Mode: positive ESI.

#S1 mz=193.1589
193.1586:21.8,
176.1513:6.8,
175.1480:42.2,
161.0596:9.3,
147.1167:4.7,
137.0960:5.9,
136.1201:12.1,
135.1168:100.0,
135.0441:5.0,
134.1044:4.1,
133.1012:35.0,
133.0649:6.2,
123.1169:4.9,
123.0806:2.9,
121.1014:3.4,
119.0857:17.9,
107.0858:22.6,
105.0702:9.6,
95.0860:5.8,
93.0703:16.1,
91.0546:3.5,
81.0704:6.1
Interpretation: Likely formula C13H20O ([M+H]+, ion C13H21O+). It comes off at 212 s.
Ranked candidates for C13H20O [M+H]+: Ionone, CC(=O)C=CC1C(C)=CCCC1(C)C, p=10% | 1-(3-methyl-6-prop-1-en-2-ylcyclohex-2-en-1-yl)propan-2-one, C=C(C)C1CCC(C)=CC1CC(C)=O, p=5% | pseudoionone, CC(=O)C=CC=C(C)CCC=C(C)C, p=4% | none of these, p=81%
Fragment ions: 193.1586 C13H21O+ (precursor) | 175.1480 C13H19+ (loss of H2O) | 147.1167 C11H15+ (loss of C2H6O) | 137.0960 C9H13O+ (loss of C4H8) | 135.1168 C10H15+ (loss of C3H6O) | 123.1169 C9H15+ (loss of C4H6O) | 119.0857 C9H11+ (loss of C4H10O) | 107.0858 C8H11+ (loss of C5H10O) | 105.0702 C8H9+ (loss of C5H12O) | 95.0860 C7H11+ (loss of C6H10O) | 93.0703 C7H9+ (loss of C6H12O) | 81.0704 C6H9+ (loss of C7H12O)

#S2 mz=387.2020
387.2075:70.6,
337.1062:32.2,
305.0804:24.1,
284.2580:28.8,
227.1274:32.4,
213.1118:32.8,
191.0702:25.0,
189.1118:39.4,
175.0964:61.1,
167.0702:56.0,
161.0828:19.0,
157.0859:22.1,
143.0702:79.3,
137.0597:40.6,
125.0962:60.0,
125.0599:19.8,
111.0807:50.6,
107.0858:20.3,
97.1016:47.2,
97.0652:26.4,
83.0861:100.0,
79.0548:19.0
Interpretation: Tentative formulas, best first: C19H31O8+ (84% of fragment height); C20H27N4O4+ (87% of fragment height). Under C19H31O8+: fragments: 227.1274 C12H19O4+, 213.1118 C11H17O4+, 191.0702 C11H11O3+, 189.1118 C9H17O4+, 175.0964 C8H15O4+, 167.0702 C9H11O3+, 157.0859 C8H13O3+, 143.0702 C7H11O3+, 137.0597 C8H9O2+, 125.0599 C7H9O2+, 111.0807 C7H11O+, 107.0858 C8H11+, 97.1016 C7H13+, 97.0652 C6H9O+, 83.0861 C6H11+, 79.0548 C6H7+. It comes off at 213 s.

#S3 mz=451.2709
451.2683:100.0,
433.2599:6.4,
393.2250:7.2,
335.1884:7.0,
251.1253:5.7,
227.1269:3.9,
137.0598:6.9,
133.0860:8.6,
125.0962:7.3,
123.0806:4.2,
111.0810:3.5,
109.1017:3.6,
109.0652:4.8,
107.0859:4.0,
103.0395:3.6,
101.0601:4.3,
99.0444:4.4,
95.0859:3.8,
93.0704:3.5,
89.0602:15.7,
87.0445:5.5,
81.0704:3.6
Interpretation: Tentative formulas, best first: C25H39O7+ (83% of fragment height). The first would be C25H38O7 as [M+H]+. Under C25H39O7+: main product ions: 433.2599 C25H37O6+, 227.1269 C12H19O4+, 137.0598 C8H9O2+, 123.0806 C8H11O+, 111.0810 C7H11O+, 109.1017 C8H13+, 109.0652 C7H9O+, 107.0859 C8H11+, 103.0395 C4H7O3+, 101.0601 C5H9O2+, 99.0444 C5H7O2+, 95.0859 C7H11+, 93.0704 C7H9+, 87.0445 C4H7O2+, 81.0704 C6H9+. Losses from the precursor: H2O to 433.2599. It comes off at 213 s.

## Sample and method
Listed for the study as a whole: Homo sapiens, environmental samples
Mass spectrometer: Orbitrap (Q-Exactive)
Study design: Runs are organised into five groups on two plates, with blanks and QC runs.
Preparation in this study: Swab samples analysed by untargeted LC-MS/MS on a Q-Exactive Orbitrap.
Material: swab
Accession: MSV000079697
